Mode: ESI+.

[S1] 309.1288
208.0597/100 <C10H10NO4+>,
273.1087/66 <C11H17N2O6+>,
97.0267/51,
102.0553/48 <C4H8NO2+>,
237.0851/45 <C11H13N2O4+>,
57.0690/40 <C4H9+>,
225.0861/39 <C10H13N2O4+>,
123.0787/36,
111.0417/34,
114.0516/31,
191.1525/27,
55.0175/24 <C3H3O+>,
96.0438/20 <C5H6NO+>,
228.0803/19,
147.0770/18 <C5H11N2O3+>,
220.0610/17 <C11H10NO4+>,
101.0693/15,
130.0517/13 <C8H6N2+•>,
81.0341/12 <C5H5O+>,
212.1152/11 <C10H16N2O3+•>,
171.0649/8 <C8H11O4+>,
227.0960/6,
102.0878/4,
114.0843/4,
142.0470/4,
123.1196/3
Assignment: Composition C11H21N2O8+; not identified further. This scan alone may not settle the call. Elutes at 2455 s.

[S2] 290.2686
290.2686/100 <C16H36NO3+ precursor>,
242.2464/33 <C15H32NO+>,
122.0812/24 <C4H12NO3+>,
74.0605/20 <C3H8NO+>,
85.1003/16 <C6H13+>,
84.9603/12,
45.0342/11 <C2H5O+>,
56.0489/9 <C3H6N+>,
100.1129/9,
163.0828/8,
55.0551/8 <C4H7+>,
243.2480/7,
84.0437/7 <C4H6NO+>,
170.0611/6,
71.0857/6 <C5H11+>,
88.0762/5 <C4H10NO+>,
272.2168/5,
43.0540/5 <C3H7+>,
124.0755/4,
86.0593/4 <C4H8NO+>,
81.0336/4 <C5H5O+>,
148.0851/4,
130.0492/4,
97.0270/4,
219.1745/4,
118.0850/4 <C5H12NO2+>,
238.0526/3,
166.8873/3,
208.0589/3,
210.0703/2,
125.9872/2,
246.0975/2,
68.0490/1,
242.2937/1,
228.1762/1,
122.1194/1
Assignment: Tentative composition C16H36NO3+. Elutes at 2456 s.
Ranked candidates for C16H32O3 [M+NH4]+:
hydroxyhexadecanoate, CCCCCCCCCCCCCCC(O)C(=O)O: 26%
not listed: 74%

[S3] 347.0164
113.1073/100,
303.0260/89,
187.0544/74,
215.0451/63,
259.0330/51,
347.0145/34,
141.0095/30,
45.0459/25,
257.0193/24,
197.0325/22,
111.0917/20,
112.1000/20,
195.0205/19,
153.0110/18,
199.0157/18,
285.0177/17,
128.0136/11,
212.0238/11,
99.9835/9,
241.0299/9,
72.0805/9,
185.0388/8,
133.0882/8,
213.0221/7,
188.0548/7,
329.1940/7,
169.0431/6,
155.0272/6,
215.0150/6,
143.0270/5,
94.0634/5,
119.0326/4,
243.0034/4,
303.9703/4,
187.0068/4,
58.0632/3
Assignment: Losses from the precursor: CO2 to 303.0260. Low-mass fragments fit 113.1073 C6H13N2+, 111.0917 C6H11N2+, 72.0805 C4H10N+. Elutes at 2458 s.

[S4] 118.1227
59.0732/100,
44.0501/77 <C2H6N+>,
58.0653/70 <C3H8N+>,
72.0812/50 <C4H10N+>,
100.1122/37 <C6H14N+>,
45.0340/26 <C2H5O+>,
118.1222/19 <C6H16NO+ precursor>,
74.0969/18 <C4H12N+>,
46.0654/7 <C2H8N+>,
70.0647/4 <C4H8N+>
Assignment: [M+H]+ of C6H15NO, probably N,N-Diethylethanolamine, CCN(CC)CCO. Class: Organonitrogen compounds. Elutes at 2465 s.
Ranked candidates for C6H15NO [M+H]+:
N,N-Diethylethanolamine, CCN(CC)CCO: 80%
not listed: 20%

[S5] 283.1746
89.0597/100 <C4H9O2+>,
45.0342/97 <C2H5O+>,
193.0283/23,
113.0561/14,
177.1071/12,
177.0833/10,
89.0863/3
Assignment: [M+H]+ of C12H26O7; best candidate, uncertain: Hexaethylene glycol, OCCOCCOCCOCCOCCOCCO. Class: Organooxygen compounds. Elutes at 2466 s.
Ranked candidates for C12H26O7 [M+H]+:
Hexaethylene glycol, OCCOCCOCCOCCOCCOCCO: 67%
not listed: 33%

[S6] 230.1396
230.1394/100 <C12H16N5+ precursor>,
82.0650/18 <C5H8N+>,
124.0867/15 <C6H10N3+>,
148.0843/11,
114.9718/9,
189.1108/8,
107.0609/8 <C6H7N2+>,
188.0840/3,
42.0335/3 <C2H4N+>,
213.1059/2,
62.0598/1,
124.1478/1,
149.0784/1,
100.0186/1
Assignment: Tentative composition C12H16N5+. This scan alone may not settle the call. Elutes at 2468 s.

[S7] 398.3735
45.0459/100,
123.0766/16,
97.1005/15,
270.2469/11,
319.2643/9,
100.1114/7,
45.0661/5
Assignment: Low-mass fragments fit 100.1114 C6H14N+, 97.1005 C7H13+. Elutes at 2473 s.

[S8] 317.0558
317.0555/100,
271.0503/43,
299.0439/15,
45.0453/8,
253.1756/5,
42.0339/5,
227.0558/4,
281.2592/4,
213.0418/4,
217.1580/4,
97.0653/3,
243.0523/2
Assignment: Losses from the precursor: H2O to 299.0439, CH2O2 to 271.0503. Low-mass fragments fit 97.0653 C6H9O+, 42.0339 C2H4N+. Tentative formulas, best first: C10H13N4O6S+, score 0.14. Elutes at 2481 s.

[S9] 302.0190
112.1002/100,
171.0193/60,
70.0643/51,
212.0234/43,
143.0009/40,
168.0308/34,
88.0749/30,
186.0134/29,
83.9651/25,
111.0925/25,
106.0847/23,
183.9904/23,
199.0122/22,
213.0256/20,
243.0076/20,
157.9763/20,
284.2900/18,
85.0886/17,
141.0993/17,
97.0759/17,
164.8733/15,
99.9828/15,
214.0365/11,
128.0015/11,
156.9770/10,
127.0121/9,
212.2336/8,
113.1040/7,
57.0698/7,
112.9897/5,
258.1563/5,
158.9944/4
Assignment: Low-mass fragments fit 97.0759 C5H9N2+, 88.0749 C4H10NO+, 70.0643 C4H8N+, 57.0698 C4H9+. Often a marker: 70.0643 (proline immonium); isomers are possible. Elutes at 2483 s.

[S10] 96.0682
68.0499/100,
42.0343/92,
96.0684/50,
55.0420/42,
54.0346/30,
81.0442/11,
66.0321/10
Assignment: Low-mass fragments fit 81.0442 C4H5N2+, 68.0499 C4H6N+, 54.0346 C3H4N+, 42.0343 C2H4N+. Elutes at 2491 s.

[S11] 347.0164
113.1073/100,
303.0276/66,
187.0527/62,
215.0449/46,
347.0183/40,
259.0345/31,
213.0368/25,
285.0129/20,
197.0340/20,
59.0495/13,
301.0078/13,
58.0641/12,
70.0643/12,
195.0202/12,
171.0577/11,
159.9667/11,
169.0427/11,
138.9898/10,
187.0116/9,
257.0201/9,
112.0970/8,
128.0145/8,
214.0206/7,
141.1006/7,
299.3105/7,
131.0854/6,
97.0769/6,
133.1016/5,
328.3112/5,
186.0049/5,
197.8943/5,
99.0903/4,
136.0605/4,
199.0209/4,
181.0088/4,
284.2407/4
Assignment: Losses from the precursor: CO2 to 303.0276. Low-mass fragments fit 133.1016 C10H13+, 131.0854 C10H11+, 113.1073 C6H13N2+, 70.0643 C4H8N+, 59.0495 C3H7O+, 58.0641 C3H8N+. Tentative formulas, best first: C9H14N2NaO7P2+, score 0.09. Elutes at 2491 s.

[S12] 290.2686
290.2690/100 <C16H36NO3+ precursor>,
242.2475/50 <C15H32NO+>,
74.0611/31,
57.0693/11 <C4H9+>,
118.0832/10,
122.0772/8,
69.0339/8 <C4H5O+>,
85.1003/8 <C6H13+>,
60.0436/7 <C2H6NO+>,
128.9855/7,
191.0807/6,
71.0847/5 <C5H11+>,
58.0654/5 <C3H8N+>,
130.0484/5,
245.0983/5,
172.9541/4,
219.1704/4,
88.0747/4 <C4H10NO+>,
56.0487/4 <C3H6N+>,
202.2173/3 <C12H28NO+>,
238.0723/3,
246.2418/2 <C14H32NO2+>,
118.0625/2,
74.0928/2
Assignment: Tentative composition C16H36NO3+. Elutes at 2497 s.
Ranked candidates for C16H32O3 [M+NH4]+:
hydroxyhexadecanoate, CCCCCCCCCCCCCCC(O)C(=O)O: 10%
not listed: 90%

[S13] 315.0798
315.0802/100 <C10H16N2NaO8+ precursor>,
182.0407/16,
257.0724/15 <C8H14N2NaO6+>,
239.0618/5 <C8H12N2NaO5+>,
122.9749/5,
258.0628/4,
121.0607/3 <C3H9N2O3+>,
45.0458/3,
127.1459/3,
129.9589/2,
73.0394/2 <C2H5N2O+>,
154.0128/2 <C6H4NO4+>,
269.0699/2,
177.0840/1,
258.2235/1,
211.0645/1,
271.0697/1,
197.0534/1
Assignment: [M+Na]+ of C10H16N2O8; best candidate, uncertain: EDTA, O=C(O)CN(CCN(CC(=O)O)CC(=O)O)CC(=O)O. Class: Carboxylic acids and derivatives. Elutes at 2499 s.
Ranked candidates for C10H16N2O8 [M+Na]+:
EDTA, O=C(O)CN(CCN(CC(=O)O)CC(=O)O)CC(=O)O: 67%
not listed: 33%

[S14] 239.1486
45.0341/100 <C2H5O+>,
89.0578/11,
123.1172/11 <C9H15+>,
44.0203/7,
55.0540/7 <C4H7+>,
133.0878/6
Assignment: Likely pentaethylene glycol, OCCOCCOCCOCCOCCO or a close isomer (C10H22O6, [M+H]+). Class: Organooxygen compounds. Elutes at 2499 s.
Ranked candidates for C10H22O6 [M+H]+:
pentaethylene glycol, OCCOCCOCCOCCOCCO: 37%
not listed: 63%

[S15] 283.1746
45.0338/100 <C2H5O+>,
89.0600/61 <C4H9O2+>,
177.0868/18,
71.0494/14 <C4H7O+>,
174.0217/13,
133.0854/8 <C6H13O3+>,
135.1153/6,
151.1459/6,
153.1018/4
Assignment: [M+H]+ of C12H26O7; best candidate, uncertain: Hexaethylene glycol, OCCOCCOCCOCCOCCOCCO. Class: Organooxygen compounds. Elutes at 2500 s.
Ranked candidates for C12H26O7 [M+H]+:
Hexaethylene glycol, OCCOCCOCCOCCOCCOCCO: 68%
not listed: 32%

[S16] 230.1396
230.1379/100 <C12H16N5+ precursor>,
124.0875/42 <C6H10N3+>,
149.0865/16,
107.0579/13,
57.0700/12 <C4H9+>,
66.0346/8 <C4H4N+>,
42.0346/5 <C2H4N+>,
148.0884/5,
83.9653/5,
212.2406/5,
44.0488/4 <C2H6N+>,
189.1143/2
Assignment: Tentative composition C12H16N5+. This scan alone may not settle the call. Elutes at 2501 s.

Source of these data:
Source: Homo sapiens
Acquired on: 6545 Q-TOF LC/MS
Dose: 2 uL injection
Title: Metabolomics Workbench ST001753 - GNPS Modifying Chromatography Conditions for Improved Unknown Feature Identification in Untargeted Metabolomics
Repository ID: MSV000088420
